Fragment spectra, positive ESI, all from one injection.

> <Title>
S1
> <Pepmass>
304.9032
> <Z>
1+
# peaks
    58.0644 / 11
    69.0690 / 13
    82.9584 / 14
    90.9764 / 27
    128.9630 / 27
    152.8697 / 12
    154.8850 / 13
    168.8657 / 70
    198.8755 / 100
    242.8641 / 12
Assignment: Reads as inorganic or metal-containing ion. (p = 0.80).

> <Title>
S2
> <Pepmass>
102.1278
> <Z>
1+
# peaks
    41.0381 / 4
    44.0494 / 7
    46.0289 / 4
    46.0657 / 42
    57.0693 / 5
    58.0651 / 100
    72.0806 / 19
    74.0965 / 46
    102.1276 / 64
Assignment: [M+H]+ of C6H15N, probably Triethylamine, CCN(CC)CC. (p = 0.80).
Assigned peaks: 41.0381 = C3H5+ (C3H11N lost); 44.0494 = C2H6N+ (C4H10 lost); 46.0657 = C2H8N+ (C4H8 lost); 57.0693 = C4H9+ (C2H7N lost); 58.0651 = C3H8N+ (C3H8 lost); 72.0806 = C4H10N+ (C2H6 lost); 74.0965 = C4H12N+ (C2H4 lost); 102.1276 = C6H16N+ (precursor)
Candidates for C6H15N [M+H]+, with the chance of each: Triethylamine, CCN(CC)CC (80%); none of these (20%)

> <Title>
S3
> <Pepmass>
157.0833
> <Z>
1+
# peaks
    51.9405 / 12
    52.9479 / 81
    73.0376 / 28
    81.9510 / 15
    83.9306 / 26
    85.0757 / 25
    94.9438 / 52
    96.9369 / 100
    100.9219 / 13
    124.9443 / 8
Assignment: Reads as inorganic or metal-containing ion. (p = 0.80).

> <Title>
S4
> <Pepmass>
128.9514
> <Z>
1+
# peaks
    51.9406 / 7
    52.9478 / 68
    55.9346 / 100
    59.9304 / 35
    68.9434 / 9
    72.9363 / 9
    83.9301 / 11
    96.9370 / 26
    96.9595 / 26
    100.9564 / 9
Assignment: Reads as inorganic or metal-containing ion. (p = 0.80).

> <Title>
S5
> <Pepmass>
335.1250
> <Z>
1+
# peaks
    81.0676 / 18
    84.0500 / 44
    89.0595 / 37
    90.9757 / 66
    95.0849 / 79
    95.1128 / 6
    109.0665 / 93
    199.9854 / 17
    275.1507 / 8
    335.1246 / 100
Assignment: Fragments with one fitting formula: 95.0849 C7H11+, 89.0595 C4H9O2+. Commonly read as 89.0595 (polyethylene glycol unit), though other structures fit. No confident formula. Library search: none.

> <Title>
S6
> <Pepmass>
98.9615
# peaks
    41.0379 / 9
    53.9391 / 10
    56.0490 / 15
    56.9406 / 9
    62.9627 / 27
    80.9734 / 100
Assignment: Reads as inorganic or metal-containing ion. (p = 0.80).

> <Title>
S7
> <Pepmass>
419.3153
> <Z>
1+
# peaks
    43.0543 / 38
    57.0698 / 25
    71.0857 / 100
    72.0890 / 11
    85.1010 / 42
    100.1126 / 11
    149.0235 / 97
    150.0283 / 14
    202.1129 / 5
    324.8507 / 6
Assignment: [M+H]+ of C26H42O4; a weak lead is Diisononyl phthalate, CC(C)CCCCCCOC(=O)c1ccccc1C(=O)OCCCCCCC(C)C or something close to it. (p = 0.68).
Assigned peaks: 43.0543 = C3H7+; 57.0698 = C4H9+; 71.0857 = C5H11+; 85.1010 = C6H13+; 149.0235 = C8H5O3+
Candidates for C26H42O4 [M+H]+, with the chance of each: Diisononyl phthalate, CC(C)CCCCCCOC(=O)c1ccccc1C(=O)OCCCCCCC(C)C (68%); Bis(3,5,5-trimethylhexyl) phthalate, CC(CCOC(=O)c1ccccc1C(=O)OCCC(C)CC(C)(C)C)CC(C)(C)C (8%); none of these (24%)

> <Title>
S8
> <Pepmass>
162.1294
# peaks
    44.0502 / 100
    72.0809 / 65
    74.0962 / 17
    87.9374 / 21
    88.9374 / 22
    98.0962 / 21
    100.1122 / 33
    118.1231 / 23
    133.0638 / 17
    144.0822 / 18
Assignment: Fragments with one fitting formula: 100.1122 C6H14N+, 74.0962 C4H12N+, 72.0809 C4H10N+. No confident formula. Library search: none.

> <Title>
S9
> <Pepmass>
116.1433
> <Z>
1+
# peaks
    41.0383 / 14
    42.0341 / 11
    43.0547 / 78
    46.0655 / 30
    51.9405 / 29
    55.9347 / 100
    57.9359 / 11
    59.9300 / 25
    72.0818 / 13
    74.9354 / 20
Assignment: Ion C7H18N+, likely [M+H]+ of C7H17N; structure open. Much of the strong signal is not assigned to this ion.

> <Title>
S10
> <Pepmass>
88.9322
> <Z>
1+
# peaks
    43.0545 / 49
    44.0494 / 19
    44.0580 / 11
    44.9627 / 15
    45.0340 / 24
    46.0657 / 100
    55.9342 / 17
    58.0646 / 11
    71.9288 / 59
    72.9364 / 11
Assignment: Probably not a sample metabolite as such: iron adduct ion, FeHO2+. (p = 0.97).

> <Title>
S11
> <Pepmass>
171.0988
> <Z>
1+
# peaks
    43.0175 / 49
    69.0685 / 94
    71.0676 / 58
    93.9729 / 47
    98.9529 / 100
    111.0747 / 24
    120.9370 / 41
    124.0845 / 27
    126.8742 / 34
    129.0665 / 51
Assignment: No confident formula. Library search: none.

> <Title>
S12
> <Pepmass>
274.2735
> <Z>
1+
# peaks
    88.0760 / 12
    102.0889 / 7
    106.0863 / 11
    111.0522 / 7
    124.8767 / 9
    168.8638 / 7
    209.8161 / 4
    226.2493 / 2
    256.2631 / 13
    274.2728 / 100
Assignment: [M+H]+ of C16H35NO2; a weak lead is Lauryldiethanolamine, CCCCCCCCCCCCN(CCO)CCO or something close to it.

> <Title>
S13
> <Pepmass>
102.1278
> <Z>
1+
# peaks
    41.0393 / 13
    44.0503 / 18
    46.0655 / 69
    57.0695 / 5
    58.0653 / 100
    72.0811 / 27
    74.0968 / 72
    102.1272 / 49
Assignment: [M+H]+ of C6H15N, probably Triethylamine, CCN(CC)CC. Class: Organonitrogen compounds. (p = 0.80).
Assigned peaks: 41.0393 = C3H5+ (C3H11N lost); 44.0503 = C2H6N+ (C4H10 lost); 46.0655 = C2H8N+ (C4H8 lost); 57.0695 = C4H9+ (C2H7N lost); 58.0653 = C3H8N+ (C3H8 lost); 72.0811 = C4H10N+ (C2H6 lost); 74.0968 = C4H12N+ (C2H4 lost); 102.1272 = C6H16N+ (precursor)
Candidates for C6H15N [M+H]+, with the chance of each: Triethylamine, CCN(CC)CC (80%); none of these (20%)

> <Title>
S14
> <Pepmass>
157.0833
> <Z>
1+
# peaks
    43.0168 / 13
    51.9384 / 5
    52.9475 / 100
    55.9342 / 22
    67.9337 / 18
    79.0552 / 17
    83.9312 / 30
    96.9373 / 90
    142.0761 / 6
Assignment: Reads as inorganic or metal-containing ion. (p = 0.80).

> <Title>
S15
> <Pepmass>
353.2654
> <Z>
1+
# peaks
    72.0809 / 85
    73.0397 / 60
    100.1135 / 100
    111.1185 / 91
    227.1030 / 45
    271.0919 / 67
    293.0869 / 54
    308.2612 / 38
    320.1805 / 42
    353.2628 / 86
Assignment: Fragments with one fitting formula: 73.0397 C2H5N2O+, 72.0809 C4H10N+. No confident formula. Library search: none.

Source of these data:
Sample origin: Homo sapiens
Instrument: 6545 Q-TOF LC/MS
Study: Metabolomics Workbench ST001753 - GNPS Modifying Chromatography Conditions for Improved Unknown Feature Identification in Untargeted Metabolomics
Tags: GNPS
Accession: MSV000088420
